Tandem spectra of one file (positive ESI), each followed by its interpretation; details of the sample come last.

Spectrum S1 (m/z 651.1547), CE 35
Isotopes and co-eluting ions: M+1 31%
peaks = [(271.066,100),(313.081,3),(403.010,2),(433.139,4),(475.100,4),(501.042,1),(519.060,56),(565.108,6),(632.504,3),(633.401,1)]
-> Tentative formulas, best first: C23H32N4O16P+ 0.08. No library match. tR 5346 s.

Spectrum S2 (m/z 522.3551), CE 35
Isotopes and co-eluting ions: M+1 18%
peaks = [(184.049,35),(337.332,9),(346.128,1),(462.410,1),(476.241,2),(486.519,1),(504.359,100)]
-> Tentative composition C26H53NO7P+. Some main peaks are unassigned, so the spectrum may be mixed. tR 5349 s.

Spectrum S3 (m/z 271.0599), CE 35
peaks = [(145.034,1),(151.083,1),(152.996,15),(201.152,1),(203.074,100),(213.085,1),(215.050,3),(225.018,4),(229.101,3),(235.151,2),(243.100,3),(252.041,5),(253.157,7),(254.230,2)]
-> Tentative composition C15H11O5+. Some main peaks are unassigned, so the spectrum may be mixed. The spectrum may be mixed. tR 5377 s.

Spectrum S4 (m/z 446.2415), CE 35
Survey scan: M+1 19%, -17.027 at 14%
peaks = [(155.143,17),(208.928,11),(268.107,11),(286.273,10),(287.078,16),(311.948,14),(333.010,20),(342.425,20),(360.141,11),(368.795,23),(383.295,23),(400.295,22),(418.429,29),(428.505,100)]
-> No formula scored well. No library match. tR 5386 s.

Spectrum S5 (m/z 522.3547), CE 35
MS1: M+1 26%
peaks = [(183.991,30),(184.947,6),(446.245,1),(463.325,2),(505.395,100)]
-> Tentative composition C26H53NO7P+. This scan alone may not settle the call. Some main peaks are unassigned, so the spectrum may be mixed. tR 5392 s.

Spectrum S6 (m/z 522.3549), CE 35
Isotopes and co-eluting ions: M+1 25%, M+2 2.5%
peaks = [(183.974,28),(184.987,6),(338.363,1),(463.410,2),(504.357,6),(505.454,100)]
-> Tentative composition C26H53NO7P+. This scan alone may not settle the call. Some main peaks are unassigned, so the spectrum may be mixed. tR 5394 s.

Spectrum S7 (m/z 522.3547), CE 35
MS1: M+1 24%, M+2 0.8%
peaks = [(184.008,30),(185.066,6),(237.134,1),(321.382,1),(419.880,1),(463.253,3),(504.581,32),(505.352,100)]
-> Tentative composition C26H53NO7P+. Likely class: Glycerophospholipids. This scan alone may not settle the call. Estimated probability 0.77. tR 5396 s.

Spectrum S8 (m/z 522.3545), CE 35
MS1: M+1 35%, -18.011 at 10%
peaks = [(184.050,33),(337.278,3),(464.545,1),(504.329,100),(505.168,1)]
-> Tentative composition C26H53NO7P+. This scan alone may not settle the call. Some main peaks are unassigned, so the spectrum may be mixed. tR 5422 s.

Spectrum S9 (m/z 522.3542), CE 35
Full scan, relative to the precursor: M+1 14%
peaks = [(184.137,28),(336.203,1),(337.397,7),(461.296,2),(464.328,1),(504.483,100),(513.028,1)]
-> Tentative composition C26H53NO7P+. This scan alone may not settle the call. Some main peaks are unassigned, so the spectrum may be mixed. tR 5424 s.

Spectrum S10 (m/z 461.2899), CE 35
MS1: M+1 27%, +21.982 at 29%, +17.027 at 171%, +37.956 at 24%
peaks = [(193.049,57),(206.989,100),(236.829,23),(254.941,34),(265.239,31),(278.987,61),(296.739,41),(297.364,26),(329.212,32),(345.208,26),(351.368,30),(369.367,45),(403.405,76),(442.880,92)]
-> Tentative composition C27H41O6+. Some main peaks are unassigned, so the spectrum may be mixed. tR 5425 s.

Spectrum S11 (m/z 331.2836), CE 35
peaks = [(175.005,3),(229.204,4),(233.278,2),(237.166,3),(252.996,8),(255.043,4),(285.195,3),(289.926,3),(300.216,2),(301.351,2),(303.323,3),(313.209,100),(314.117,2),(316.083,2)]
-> Tentative composition C19H39O4+. This scan alone may not settle the call. Some main peaks are unassigned, so the spectrum may be mixed. tR 5430 s.

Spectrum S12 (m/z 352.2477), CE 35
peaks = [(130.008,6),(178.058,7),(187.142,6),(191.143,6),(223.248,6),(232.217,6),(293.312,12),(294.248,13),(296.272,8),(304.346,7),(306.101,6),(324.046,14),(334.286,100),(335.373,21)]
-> Tentative composition C20H34NO4+. Some main peaks are unassigned, so the spectrum may be mixed. tR 5433 s.

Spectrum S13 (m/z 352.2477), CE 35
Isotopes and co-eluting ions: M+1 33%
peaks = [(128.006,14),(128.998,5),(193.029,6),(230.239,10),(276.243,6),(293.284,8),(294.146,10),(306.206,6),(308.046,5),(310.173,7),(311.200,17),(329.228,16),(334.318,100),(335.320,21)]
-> Tentative composition C20H34NO4+. This scan alone may not settle the call. Some main peaks are unassigned, so the spectrum may be mixed. tR 5435 s.

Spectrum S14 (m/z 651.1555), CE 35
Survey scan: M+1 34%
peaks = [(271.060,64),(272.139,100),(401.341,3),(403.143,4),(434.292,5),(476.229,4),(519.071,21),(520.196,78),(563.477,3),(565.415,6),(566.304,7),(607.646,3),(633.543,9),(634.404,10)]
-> Tentative composition C29H31O17+. tR 5436 s.

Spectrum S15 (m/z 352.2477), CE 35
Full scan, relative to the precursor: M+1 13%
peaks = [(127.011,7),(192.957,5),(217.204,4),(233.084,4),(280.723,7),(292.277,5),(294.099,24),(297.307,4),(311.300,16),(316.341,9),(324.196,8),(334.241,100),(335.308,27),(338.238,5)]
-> Tentative composition C20H34NO4+. tR 5437 s.

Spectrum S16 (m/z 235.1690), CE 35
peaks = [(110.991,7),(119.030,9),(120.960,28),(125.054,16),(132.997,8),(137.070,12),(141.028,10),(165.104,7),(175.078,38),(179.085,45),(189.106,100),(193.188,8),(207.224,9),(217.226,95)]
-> Tentative composition C15H23O2+. This scan alone may not settle the call. Some main peaks are unassigned, so the spectrum may be mixed. tR 5440 s.

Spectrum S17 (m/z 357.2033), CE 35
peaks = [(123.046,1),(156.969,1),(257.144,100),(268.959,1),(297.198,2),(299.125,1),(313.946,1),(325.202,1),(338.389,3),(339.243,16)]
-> Tentative composition C20H30NaO4+. This ion alone may not settle the call. Some main peaks are unassigned, so the spectrum may be mixed. The spectrum may be mixed. tR 5440 s.

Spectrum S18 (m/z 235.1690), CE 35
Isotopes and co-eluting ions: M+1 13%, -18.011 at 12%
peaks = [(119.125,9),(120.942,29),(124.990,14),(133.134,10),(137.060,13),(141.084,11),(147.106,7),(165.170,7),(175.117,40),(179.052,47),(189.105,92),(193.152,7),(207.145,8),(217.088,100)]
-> Tentative composition C15H23O2+. This scan alone may not settle the call. Some main peaks are unassigned, so the spectrum may be mixed. tR 5442 s.

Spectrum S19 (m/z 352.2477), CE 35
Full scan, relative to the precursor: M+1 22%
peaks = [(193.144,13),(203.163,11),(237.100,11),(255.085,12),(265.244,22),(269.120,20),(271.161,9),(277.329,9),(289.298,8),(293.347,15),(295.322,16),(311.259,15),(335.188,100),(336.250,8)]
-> Tentative composition C20H34NO4+. Some main peaks are unassigned, so the spectrum may be mixed. tR 5442 s.

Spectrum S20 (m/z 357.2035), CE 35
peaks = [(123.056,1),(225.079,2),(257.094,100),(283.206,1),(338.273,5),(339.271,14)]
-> Tentative composition C20H30NaO4+. This ion alone may not settle the call. Some main peaks are unassigned, so the spectrum may be mixed. The spectrum may be mixed. tR 5442 s.

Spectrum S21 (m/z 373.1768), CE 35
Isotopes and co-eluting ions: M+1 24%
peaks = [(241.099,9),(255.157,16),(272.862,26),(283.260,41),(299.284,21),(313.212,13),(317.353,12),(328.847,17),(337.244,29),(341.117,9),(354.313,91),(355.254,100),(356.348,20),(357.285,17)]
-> Tentative composition C20H30KO4+. This ion alone may not settle the call. Some main peaks are unassigned, so the spectrum may be mixed. tR 5445 s.

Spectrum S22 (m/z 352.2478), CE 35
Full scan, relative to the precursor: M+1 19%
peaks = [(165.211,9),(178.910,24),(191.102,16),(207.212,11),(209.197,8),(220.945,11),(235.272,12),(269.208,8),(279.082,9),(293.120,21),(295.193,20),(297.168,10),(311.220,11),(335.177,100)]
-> Tentative composition C20H34NO4+. This scan alone may not settle the call. Some main peaks are unassigned, so the spectrum may be mixed. tR 5446 s.

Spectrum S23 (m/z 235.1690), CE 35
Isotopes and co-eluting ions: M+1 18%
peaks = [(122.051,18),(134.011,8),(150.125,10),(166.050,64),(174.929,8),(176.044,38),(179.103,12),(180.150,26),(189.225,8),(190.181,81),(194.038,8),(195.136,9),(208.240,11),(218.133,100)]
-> Tentative composition C15H23O2+. This scan alone may not settle the call. Some main peaks are unassigned, so the spectrum may be mixed. tR 5449 s.

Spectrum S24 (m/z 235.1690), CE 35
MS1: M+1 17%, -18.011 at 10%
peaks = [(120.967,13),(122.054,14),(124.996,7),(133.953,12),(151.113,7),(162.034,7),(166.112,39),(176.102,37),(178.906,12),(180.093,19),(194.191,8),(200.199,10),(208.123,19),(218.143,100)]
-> Tentative composition C15H23O2+. This scan alone may not settle the call. Some main peaks are unassigned, so the spectrum may be mixed. tR 5450 s.

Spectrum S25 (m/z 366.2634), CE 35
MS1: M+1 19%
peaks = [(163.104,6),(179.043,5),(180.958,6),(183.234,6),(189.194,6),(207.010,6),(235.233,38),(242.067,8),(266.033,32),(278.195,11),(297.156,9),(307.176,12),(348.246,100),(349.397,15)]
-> Tentative composition C21H36NO4+. Some main peaks are unassigned, so the spectrum may be mixed. tR 5451 s.

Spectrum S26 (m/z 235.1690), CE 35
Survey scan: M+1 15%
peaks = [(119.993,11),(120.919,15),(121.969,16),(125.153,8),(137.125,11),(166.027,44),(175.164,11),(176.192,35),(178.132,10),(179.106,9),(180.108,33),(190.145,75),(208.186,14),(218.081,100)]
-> Tentative composition C15H23O2+. This scan alone may not settle the call. Some main peaks are unassigned, so the spectrum may be mixed. tR 5453 s.

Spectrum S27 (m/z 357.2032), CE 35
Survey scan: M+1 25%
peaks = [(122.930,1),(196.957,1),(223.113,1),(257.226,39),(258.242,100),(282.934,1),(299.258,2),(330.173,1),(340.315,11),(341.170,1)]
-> Tentative composition C20H30NaO4+. This ion alone may not settle the call. Some main peaks are unassigned, so the spectrum may be mixed. tR 5455 s.

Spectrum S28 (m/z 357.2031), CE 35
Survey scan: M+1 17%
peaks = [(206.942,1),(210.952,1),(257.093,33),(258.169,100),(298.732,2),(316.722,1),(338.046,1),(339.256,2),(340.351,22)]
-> Tentative composition C20H30NaO4+. This ion alone may not settle the call. Some main peaks are unassigned, so the spectrum may be mixed. tR 5457 s.

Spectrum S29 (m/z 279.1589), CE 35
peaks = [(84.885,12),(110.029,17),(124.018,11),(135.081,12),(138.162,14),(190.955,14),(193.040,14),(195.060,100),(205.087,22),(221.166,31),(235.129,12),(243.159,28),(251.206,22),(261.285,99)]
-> Tentative composition C16H23O4+. Some main peaks are unassigned, so the spectrum may be mixed. tR 5463 s.

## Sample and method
Listed for the study as a whole: Petroselinum crispum, blank sample
Mass spectrometer: LTQ-FT (Thermo Fisher Scientific)
Sample: cultivar: Paramount; tissue: shoot; treatment: greenhouse grown
Dataset: LC-MS analysis of parsley
